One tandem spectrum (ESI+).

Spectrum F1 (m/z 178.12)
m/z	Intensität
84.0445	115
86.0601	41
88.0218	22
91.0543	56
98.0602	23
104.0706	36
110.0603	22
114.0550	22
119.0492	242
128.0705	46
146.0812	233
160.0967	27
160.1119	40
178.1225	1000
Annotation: Low-mass fragments fit 146.0812 C6H12NO3+, 104.0706 C4H10NO2+, 98.0602 C5H8NO+, 86.0601 C4H8NO+, 84.0445 C4H6NO+. Commonly read as 84.0445 (glutamate or glutamine fragment), though other structures fit. No confident formula. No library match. Retention time: 0.7 min.

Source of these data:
Source given for the study: environmental samples
Acquired on: Q Exactive
Study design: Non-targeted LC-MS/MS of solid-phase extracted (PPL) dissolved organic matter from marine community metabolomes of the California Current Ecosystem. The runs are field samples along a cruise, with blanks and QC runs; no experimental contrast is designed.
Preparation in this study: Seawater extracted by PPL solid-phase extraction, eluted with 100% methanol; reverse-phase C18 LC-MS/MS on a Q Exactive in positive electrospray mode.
Latitude and longitude as deposited: 34.85 N, 121.40 W
Method: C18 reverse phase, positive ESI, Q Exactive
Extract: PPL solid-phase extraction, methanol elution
Material: seawater dissolved organic matter
Dataset: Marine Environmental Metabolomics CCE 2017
